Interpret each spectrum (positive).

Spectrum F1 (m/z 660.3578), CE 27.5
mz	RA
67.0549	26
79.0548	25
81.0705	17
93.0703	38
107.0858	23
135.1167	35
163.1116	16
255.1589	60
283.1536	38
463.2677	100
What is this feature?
Ion C32H54NO13+, likely [M+NH4]+ of C32H50O13; structure open.

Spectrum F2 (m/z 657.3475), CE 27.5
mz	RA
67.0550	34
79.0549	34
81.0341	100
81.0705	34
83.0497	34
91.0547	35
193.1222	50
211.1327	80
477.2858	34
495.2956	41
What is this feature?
Precursor loses C6H10O5 to 495.2956, C6H12O6 to 477.2858. Ion C33H53O13+, likely [M+H]+ of C33H52O13; structure open.

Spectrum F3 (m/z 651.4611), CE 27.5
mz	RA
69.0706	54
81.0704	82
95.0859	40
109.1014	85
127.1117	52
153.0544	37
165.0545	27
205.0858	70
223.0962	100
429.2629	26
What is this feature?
Low-mass fragments fit 109.1014 C8H13+, 81.0704 C6H9+, 69.0706 C5H9+. Formula candidates: C41H63O6+ (100% of fragment height). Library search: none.

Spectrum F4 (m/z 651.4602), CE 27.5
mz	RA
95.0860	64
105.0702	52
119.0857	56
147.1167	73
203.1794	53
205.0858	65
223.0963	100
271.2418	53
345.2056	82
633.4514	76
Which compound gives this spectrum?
Precursor loses H2O to 633.4514. Tentative composition C41H63O6+.

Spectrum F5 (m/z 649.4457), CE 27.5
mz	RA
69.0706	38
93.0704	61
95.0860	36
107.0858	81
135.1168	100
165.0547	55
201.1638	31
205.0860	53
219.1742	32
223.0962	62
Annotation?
Tentative composition C41H61O6+.

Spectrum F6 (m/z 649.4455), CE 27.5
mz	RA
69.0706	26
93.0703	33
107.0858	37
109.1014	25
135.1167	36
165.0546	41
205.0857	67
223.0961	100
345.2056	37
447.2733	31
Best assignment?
Tentative composition C41H61O6+.

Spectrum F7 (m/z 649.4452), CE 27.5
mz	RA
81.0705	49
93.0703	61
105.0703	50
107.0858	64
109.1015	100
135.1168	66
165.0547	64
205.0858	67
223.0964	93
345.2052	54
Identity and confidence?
Tentative composition C41H61O6+.

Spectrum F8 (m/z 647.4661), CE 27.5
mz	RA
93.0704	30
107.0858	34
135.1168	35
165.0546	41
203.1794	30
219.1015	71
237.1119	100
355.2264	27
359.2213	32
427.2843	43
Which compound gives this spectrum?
Low-mass fragments fit 135.1168 C10H15+, 107.0858 C8H11+, 93.0704 C7H9+. Formula candidates: C42H63O5+ (96% of fragment height). The first would be C42H62O5 as [M+H]+. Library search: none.

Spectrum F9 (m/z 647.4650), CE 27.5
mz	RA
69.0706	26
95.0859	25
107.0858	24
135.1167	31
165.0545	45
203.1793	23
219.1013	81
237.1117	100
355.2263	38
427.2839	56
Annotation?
Low-mass fragments fit 135.1167 C10H15+, 95.0859 C7H11+, 69.0706 C5H9+. Formula candidates: C35H68O8P+ (96% of fragment height); C42H63O5+ (96% of fragment height); C34H67N2O7S+ (96% of fragment height). The first would be C35H67O8P as [M+H]+. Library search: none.

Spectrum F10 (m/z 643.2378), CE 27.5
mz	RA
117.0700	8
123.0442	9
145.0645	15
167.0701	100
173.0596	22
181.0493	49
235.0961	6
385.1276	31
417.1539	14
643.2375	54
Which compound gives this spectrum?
Ion C33H39O13+, likely [M+H]+ of C33H38O13; structure open. Class: Furanoid lignans.

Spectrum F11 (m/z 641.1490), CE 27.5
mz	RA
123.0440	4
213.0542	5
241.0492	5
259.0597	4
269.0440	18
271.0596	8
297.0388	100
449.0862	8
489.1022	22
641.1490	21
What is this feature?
Ion C31H29O15+, likely [M+H]+ of C31H28O15; structure open.

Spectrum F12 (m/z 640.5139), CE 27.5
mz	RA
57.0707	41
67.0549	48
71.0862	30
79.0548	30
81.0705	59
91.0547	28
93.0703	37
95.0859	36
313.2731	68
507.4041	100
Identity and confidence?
Ion C37H70NO7+, likely [M+NH4]+ of C37H66O7; structure open.

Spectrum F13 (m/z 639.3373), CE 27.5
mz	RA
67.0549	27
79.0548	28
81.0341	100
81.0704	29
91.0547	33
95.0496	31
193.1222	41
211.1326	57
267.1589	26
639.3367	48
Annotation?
Tentative composition C33H51O12+.

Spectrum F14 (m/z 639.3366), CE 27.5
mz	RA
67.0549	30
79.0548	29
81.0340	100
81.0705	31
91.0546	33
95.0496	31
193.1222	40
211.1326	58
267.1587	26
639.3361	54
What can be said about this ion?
Tentative composition C33H51O12+.

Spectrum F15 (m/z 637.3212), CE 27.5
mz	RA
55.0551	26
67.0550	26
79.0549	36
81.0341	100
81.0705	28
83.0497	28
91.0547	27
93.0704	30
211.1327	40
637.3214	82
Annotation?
Tentative composition C33H49O12+.

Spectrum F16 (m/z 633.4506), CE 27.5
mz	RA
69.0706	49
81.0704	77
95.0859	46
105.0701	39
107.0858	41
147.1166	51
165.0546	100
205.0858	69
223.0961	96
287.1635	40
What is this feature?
Tentative composition C41H61O5+.

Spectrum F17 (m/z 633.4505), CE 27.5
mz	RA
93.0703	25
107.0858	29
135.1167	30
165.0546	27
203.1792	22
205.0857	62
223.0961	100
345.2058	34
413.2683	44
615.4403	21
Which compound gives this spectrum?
Precursor loses H2O to 615.4403. Tentative composition C41H61O5+.

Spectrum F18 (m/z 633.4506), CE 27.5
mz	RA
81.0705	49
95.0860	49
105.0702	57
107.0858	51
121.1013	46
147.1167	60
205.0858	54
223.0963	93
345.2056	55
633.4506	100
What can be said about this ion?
Tentative composition C41H61O5+.

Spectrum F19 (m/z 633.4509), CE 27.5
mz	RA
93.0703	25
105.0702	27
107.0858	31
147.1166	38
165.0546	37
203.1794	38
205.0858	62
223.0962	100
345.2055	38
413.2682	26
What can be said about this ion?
Tentative composition C41H61O5+.

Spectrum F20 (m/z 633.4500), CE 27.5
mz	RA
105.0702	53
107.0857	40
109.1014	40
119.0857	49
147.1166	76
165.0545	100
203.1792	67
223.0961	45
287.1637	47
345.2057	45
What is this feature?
Tentative composition C41H61O5+.

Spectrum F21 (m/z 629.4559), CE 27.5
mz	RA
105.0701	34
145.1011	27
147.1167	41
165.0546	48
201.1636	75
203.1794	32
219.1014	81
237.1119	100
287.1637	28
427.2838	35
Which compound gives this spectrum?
Tentative composition C42H61O4+.

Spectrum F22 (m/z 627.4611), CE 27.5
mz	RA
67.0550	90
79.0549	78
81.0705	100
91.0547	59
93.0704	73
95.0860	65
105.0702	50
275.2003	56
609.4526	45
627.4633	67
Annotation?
Precursor loses H2O to 609.4526. Tentative composition C39H63O6+.

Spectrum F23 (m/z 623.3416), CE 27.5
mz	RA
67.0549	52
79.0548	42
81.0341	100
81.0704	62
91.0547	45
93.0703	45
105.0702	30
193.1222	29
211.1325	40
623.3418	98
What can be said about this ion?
Tentative composition C33H51O11+.

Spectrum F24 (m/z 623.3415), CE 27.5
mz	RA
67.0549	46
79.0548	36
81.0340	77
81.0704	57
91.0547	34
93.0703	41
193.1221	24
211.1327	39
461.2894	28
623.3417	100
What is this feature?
Precursor loses C6H10O5 to 461.2894. Tentative composition C33H51O11+.

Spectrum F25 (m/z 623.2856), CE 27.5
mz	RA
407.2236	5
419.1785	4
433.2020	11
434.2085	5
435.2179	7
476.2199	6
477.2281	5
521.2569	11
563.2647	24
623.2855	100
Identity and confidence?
Precursor loses C2H4O2 to 563.2647, C6H10O4 to 477.2281. Tentative composition C36H39N4O6+. Class: Tetrapyrroles and derivatives.

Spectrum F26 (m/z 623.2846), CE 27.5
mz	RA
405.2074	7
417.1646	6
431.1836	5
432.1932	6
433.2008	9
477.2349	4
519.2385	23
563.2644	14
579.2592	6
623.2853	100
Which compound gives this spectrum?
Precursor loses C2H4O2 to 563.2644. Tentative composition C36H39N4O6+.

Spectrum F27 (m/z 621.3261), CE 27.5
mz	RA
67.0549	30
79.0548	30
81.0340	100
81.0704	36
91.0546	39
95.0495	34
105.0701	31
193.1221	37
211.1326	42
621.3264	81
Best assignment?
Tentative composition C33H49O11+.

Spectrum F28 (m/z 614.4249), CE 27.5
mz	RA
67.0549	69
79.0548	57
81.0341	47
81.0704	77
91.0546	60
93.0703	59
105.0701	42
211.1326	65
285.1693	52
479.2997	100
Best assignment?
Ion C33H60NO9+, likely [M+NH4]+ of C33H56O9; structure open.

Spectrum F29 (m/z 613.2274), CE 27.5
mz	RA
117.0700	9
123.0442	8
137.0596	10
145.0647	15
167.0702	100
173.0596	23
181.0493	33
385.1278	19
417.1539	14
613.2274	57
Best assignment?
Tentative composition C32H37O12+. Class: Furanoid lignans.

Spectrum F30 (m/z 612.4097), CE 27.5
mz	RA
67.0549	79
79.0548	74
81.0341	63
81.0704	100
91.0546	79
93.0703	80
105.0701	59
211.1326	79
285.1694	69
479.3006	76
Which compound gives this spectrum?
Tentative composition C33H58NO9+.

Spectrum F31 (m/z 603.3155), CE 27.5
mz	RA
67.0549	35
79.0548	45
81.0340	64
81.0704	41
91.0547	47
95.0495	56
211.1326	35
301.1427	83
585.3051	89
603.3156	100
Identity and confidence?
Precursor loses H2O to 585.3051. Tentative composition C33H47O10+.

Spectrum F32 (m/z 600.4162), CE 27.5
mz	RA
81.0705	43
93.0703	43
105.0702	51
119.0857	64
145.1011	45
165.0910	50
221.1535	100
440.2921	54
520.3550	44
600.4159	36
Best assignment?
Low-mass fragments fit 145.1011 C11H13+, 119.0857 C9H11+, 105.0702 C8H9+. No formula scored well. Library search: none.

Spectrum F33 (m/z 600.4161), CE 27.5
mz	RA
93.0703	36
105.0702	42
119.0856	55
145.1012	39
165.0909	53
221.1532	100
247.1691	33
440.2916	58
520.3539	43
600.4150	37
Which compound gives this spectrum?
Low-mass fragments fit 145.1012 C11H13+, 119.0856 C9H11+, 105.0702 C8H9+. Formula candidates: C36H59NO4P+ (100% of fragment height). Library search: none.

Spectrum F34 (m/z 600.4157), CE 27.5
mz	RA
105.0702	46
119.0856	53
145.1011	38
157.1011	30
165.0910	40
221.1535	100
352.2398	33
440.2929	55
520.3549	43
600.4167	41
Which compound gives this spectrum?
Low-mass fragments fit 145.1011 C11H13+, 119.0856 C9H11+, 105.0702 C8H9+. No formula scored well. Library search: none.

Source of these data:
Source given for the study: Hypericum longistylum
Instrument: Q Exactive
Study: Reference metabolome of Hypericum longistylum, several tissues, redundant spectra removed
